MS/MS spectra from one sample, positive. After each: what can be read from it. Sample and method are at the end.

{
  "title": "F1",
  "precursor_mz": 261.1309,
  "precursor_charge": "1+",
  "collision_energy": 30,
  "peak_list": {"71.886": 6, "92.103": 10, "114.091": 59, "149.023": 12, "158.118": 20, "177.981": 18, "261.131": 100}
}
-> The ion is C10H22NaO6+. This ion alone may not settle the call. The spectrum may be mixed. RT 4.9 min.

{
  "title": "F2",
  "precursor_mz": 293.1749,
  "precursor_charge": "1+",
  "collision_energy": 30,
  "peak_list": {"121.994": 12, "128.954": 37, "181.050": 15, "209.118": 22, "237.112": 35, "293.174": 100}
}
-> Ion formula probably C17H25O4+. This scan alone may not settle the call. Estimated probability 0.75. RT 4.9 min.
Fragment ions: 181.050 = C9H9O4+; 209.118 = C12H17O3+; 237.112 = C13H17O4+; 293.174 = C17H25O4+ precursor

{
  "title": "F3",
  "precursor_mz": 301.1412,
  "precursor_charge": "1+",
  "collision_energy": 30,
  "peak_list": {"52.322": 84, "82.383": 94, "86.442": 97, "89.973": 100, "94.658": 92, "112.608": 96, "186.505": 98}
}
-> Ion formula probably C16H22NaO4+. This ion alone may not settle the call. Some main peaks are unassigned, so the spectrum may be mixed. RT 4.9 min.

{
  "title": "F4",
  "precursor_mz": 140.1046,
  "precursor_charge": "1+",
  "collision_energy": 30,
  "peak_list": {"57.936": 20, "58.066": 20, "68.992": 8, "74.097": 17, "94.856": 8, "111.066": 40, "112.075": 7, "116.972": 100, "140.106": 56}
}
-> Small ions: 74.097 C4H12N+, 58.066 C3H8N+. Formula: undetermined. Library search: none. The spectrum may be mixed. RT 4.9 min.

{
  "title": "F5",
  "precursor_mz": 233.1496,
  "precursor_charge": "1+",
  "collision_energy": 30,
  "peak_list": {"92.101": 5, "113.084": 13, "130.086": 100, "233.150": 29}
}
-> Likely formula C10H20N2O4 ([M+H]+, ion C10H21N2O4+). Estimated probability 0.87. RT 4.9 min.
Fragment ions: 130.086 = C6H12NO2+; 233.150 = C10H21N2O4+ precursor
Ranked candidates for C10H20N2O4 [M+H]+: [O-][N+]1(CC[N+]2([O-])CCOCC2)CCOCC1 (in silico) (12%); something else (88%)

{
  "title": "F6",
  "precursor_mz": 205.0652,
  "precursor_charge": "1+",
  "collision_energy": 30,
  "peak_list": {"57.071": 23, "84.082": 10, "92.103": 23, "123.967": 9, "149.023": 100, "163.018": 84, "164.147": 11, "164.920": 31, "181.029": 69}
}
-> Neutral losses: C3H6 to 163.018. Small ions: 84.082 C5H10N+, 57.071 C4H9+. Formula: undetermined. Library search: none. The spectrum may be mixed. RT 4.9 min.

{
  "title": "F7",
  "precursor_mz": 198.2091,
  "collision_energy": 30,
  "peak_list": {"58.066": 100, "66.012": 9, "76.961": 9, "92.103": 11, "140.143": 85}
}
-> Reads as multiply charged ion. This ion alone may not settle the call. Estimated probability 0.90. RT 4.9 min.

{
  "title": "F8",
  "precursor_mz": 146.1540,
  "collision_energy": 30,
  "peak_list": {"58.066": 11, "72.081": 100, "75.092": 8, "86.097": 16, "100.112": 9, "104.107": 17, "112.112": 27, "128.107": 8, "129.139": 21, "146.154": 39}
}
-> Likely formula C8H19NO ([M+H]+, ion C8H20NO+). Likely class: Organonitrogen compounds. Estimated probability 0.85. The spectrum may be mixed. RT 4.9 min.
Fragment ions: 58.066 = C3H8N+; 72.081 = C4H10N+; 86.097 = C5H12N+; 100.112 = C6H14N+; 104.107 = C5H14NO+; 112.112 = C7H14N+; 146.154 = C8H20NO+ precursor

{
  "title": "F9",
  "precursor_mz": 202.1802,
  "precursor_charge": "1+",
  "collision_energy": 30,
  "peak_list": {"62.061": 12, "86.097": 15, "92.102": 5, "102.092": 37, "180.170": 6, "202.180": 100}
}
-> [M+H]+ of C11H23NO2, probably 4-Hydroxy-1-(2-hydroxyethyl)-2,2,6,6-tetramethylpiperidine, CC1(C)CC(O)CC(C)(C)N1CCO. Estimated probability 0.80. RT 4.9 min.
Fragment ions: 62.061 = C2H8NO+; 86.097 = C5H12N+; 102.092 = C5H12NO+; 202.180 = C11H24NO2+ precursor
Ranked candidates for C11H23NO2 [M+H]+: 4-Hydroxy-1-(2-hydroxyethyl)-2,2,6,6-tetramethylpiperidine, CC1(C)CC(O)CC(C)(C)N1CCO (80%); something else (20%)

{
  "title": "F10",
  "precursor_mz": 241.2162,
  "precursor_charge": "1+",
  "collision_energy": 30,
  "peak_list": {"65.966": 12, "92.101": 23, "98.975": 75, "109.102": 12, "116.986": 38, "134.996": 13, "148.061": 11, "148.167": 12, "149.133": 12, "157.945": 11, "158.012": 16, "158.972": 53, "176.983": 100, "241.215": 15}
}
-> Formula: undetermined. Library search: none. The spectrum may be mixed. RT 4.9 min.

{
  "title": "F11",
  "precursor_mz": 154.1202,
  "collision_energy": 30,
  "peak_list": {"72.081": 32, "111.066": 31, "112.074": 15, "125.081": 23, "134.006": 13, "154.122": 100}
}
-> Ion formula probably C7H17NNaO+. Estimated probability 0.73. RT 4.9 min.
Fragment ions: 72.081 = C4H10N+; 112.074 = C4H11NNaO+; 154.122 = C7H17NNaO+ precursor
Ranked candidates for C7H17NO [M+Na]+: N,N-diethylpropan-2-amine oxide, CC[N+]([O-])(CC)C(C)C (29%); N,N-diethylpropan-1-amine oxide, CCC[N+]([O-])(CC)CC (in silico) (7%); something else (64%)

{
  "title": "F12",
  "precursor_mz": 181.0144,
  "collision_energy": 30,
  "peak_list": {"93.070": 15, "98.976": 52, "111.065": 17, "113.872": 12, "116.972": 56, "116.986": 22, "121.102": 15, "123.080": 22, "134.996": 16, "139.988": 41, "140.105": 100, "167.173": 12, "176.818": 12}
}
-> Reads as inorganic or metal-containing ion. This scan alone may not settle the call. Estimated probability 0.78. The spectrum may be mixed. RT 4.9 min.

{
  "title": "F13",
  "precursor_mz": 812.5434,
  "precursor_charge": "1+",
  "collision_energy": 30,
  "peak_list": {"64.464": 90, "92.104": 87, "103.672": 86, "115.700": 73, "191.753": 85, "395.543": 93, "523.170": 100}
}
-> Ion formula probably C44H79NO10P+. This scan alone may not settle the call. Some main peaks are unassigned, so the spectrum may be mixed. RT 4.9 min.

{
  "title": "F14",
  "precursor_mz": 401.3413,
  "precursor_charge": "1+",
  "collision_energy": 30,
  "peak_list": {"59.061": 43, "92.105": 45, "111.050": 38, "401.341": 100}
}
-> Ion formula probably C27H45O2+. This scan alone may not settle the call. Some main peaks are unassigned, so the spectrum may be mixed. RT 4.9 min.

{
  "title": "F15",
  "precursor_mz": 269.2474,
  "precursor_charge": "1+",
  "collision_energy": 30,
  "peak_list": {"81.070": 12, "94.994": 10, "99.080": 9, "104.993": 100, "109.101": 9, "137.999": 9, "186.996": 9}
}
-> Small ions: 109.101 C8H13+, 99.080 C6H11O+, 81.070 C6H9+. Formula: undetermined. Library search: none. The spectrum may be mixed. RT 4.9 min.

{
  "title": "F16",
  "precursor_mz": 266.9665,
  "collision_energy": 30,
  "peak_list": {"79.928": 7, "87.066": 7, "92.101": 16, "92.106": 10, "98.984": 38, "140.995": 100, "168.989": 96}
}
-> [M+H]+ of C3H8O10P2; a weak lead is 2,3-Bisphosphoglyceric acid, O=C(O)C(COP(=O)(O)O)OP(=O)(O)O or something close to it. Likely class: Organic phosphonic acids and derivatives. Estimated probability 0.61. RT 4.9 min.
Fragment ions: 98.984 = H4O4P+; 140.995 = C2H6O5P+; 168.989 = C3H6O6P+
Ranked candidates for C3H8O10P2 [M+H]+: 2,3-Bisphosphoglyceric acid, O=C(O)C(COP(=O)(O)O)OP(=O)(O)O (38%); 1,3-Bisphosphoglyceric acid, O=C(OP(=O)(O)O)C(O)COP(=O)(O)O (9%); (1,2-dihydroxy-3-oxo-3-phosphonooxypropyl)phosphonic acid, O=C(OP(=O)(O)O)C(O)C(O)P(=O)(O)O (3%); something else (50%)

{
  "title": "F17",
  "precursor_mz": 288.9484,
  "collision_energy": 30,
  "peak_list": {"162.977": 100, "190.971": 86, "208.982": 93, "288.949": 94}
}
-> [M+Na]+ of C3H8O10P2; a weak lead is 2,3-Bisphosphoglyceric acid, O=C(O)C(COP(=O)(O)O)OP(=O)(O)O or something close to it. Estimated probability 0.59. RT 5.0 min.
Fragment ions: 162.977 = C2H5NaO5P+; 208.982 = C3H7NaO7P+; 288.949 = C3H8NaO10P2+ precursor
Ranked candidates for C3H8O10P2 [M+Na]+: 1,3-Bisphosphoglyceric acid, O=C(OP(=O)(O)O)C(O)COP(=O)(O)O (30%); 2,3-Bisphosphoglyceric acid, O=C(O)C(COP(=O)(O)O)OP(=O)(O)O (30%); O=C(O)C(O)COP(=O)(O)OP(=O)(O)O (6%); phosphono 3-hydroxy-2-phosphonooxypropanoate, O=C(OP(=O)(O)O)C(CO)OP(=O)(O)O (3%); something else (31%)

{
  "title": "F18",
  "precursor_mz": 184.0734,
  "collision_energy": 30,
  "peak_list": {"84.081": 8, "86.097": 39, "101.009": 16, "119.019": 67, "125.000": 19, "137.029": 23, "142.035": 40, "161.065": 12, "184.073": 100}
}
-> The ion is C5H15NO4P+. This scan alone may not settle the call. The spectrum may be mixed. RT 5.0 min.

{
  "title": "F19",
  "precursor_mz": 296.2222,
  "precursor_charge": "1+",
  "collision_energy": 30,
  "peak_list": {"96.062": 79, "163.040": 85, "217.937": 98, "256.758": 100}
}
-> Ion formula probably C17H30NO3+. Some main peaks are unassigned, so the spectrum may be mixed. RT 5.0 min.

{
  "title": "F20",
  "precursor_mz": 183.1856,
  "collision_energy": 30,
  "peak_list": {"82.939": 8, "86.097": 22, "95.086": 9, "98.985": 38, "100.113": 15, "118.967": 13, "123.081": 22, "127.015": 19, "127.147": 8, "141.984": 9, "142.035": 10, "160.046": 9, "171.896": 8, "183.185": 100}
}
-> Ion formula probably C11H23N2+. The spectrum may be mixed. RT 5.0 min.

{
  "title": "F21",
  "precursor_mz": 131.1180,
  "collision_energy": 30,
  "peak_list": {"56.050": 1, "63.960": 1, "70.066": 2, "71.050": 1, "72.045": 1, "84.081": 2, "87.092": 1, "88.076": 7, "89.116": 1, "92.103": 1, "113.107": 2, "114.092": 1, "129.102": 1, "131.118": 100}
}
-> Likely 1-Piperazineethanol, OCCN1CCNCC1 or a close isomer (C6H14N2O, [M+H]+). Likely class: Diazinanes. Estimated probability 0.80. RT 5.0 min.
Fragment ions: 56.050 = C3H6N+; 70.066 = C4H8N+; 71.050 = C4H7O+; 72.045 = C3H6NO+; 84.081 = C5H10N+; 87.092 = C4H11N2+; 88.076 = C4H10NO+; 113.107 = C6H13N2+; 114.092 = C6H12NO+; 131.118 = C6H15N2O+ precursor
Ranked candidates for C6H14N2O [M+H]+: 1-Piperazineethanol, OCCN1CCNCC1 (41%); something else (59%)

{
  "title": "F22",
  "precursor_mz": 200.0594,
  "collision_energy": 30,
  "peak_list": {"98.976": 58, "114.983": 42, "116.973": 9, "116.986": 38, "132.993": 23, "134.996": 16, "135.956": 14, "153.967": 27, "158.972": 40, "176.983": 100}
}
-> Probably not a sample metabolite as such: calcium adduct ion, CaC8H13N2Na+. Estimated probability 0.72. The spectrum may be mixed. RT 5.0 min.

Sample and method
Organism: Homo sapiens
Instrument: Thermo Q Exactive Orbitrap
Extract: MeOH:MeCN:H2O (5:3:2)
Material: cultured CD34+-derived reticulocytes
Method: lipidomics, positive mode
Project: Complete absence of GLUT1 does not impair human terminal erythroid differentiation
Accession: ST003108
